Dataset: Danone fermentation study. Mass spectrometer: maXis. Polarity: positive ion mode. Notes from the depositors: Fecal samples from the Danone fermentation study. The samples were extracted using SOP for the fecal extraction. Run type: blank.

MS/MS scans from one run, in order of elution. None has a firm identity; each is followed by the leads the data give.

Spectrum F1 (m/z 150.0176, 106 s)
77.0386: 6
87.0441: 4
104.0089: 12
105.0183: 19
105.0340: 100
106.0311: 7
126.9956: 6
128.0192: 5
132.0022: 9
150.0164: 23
Fragments with one fitting formula: 105.0183 C3H5O4+.

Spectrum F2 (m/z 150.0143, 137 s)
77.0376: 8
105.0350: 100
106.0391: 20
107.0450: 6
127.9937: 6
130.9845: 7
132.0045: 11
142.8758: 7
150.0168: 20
Losses from the precursor: H2O to 132.0045. Fragments with one fitting formula: 77.0376 C6H5+.

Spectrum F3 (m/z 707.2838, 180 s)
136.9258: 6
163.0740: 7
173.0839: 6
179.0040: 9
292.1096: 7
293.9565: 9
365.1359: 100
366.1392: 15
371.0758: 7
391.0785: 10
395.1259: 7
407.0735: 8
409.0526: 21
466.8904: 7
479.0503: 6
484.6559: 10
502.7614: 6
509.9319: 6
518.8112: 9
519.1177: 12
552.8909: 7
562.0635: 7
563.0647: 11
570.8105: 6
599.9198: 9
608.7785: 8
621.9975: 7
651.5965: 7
[2M+Na]+ of C20H22O5; a weak lead is Di(propylene glycol) dibenzoate, CC(COCC(C)OC(=O)c1ccccc1)OC(=O)c1ccccc1 or something close to it. This ion alone may not settle the call.
Assigned peaks: 371.0758: C19H15O8+

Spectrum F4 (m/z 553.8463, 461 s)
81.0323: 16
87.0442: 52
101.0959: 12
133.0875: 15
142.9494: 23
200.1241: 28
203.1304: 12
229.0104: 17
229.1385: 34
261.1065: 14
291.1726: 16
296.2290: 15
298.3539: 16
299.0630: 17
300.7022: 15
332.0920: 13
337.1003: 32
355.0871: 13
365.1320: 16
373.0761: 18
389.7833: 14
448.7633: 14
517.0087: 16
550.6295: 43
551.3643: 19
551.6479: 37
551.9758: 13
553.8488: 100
Fragments with one fitting formula: 87.0442 C4H7O2+.

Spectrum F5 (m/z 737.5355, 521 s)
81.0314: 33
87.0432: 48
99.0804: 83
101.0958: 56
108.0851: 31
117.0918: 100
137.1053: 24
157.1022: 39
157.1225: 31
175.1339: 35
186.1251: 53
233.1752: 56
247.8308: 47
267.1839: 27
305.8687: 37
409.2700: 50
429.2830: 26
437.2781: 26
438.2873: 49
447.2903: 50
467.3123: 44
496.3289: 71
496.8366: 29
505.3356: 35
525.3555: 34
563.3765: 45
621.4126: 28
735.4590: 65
Fragments with one fitting formula: 157.1225 C9H17O2+, 117.0918 C6H13O2+, 99.0804 C6H11O+, 87.0432 C4H7O2+.

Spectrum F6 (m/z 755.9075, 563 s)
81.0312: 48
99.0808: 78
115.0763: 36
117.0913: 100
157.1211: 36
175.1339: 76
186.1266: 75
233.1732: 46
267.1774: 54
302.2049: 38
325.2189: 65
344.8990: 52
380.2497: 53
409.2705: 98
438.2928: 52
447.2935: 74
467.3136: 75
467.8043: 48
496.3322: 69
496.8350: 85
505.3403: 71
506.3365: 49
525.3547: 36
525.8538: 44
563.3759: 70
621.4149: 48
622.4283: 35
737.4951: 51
Fragments with one fitting formula: 117.0913 C6H13O2+, 99.0808 C6H11O+.

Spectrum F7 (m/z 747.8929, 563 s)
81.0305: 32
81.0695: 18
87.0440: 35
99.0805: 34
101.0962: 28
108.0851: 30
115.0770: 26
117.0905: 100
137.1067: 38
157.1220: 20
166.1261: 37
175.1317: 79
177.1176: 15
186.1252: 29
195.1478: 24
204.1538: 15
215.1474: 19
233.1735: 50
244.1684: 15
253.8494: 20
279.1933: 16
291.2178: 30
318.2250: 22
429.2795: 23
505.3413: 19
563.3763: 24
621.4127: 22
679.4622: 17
Fragments with one fitting formula: 137.1067 C8H13N2+, 101.0962 C6H13O+, 99.0805 C6H11O+, 87.0440 C4H7O2+, 81.0695 C6H9+.
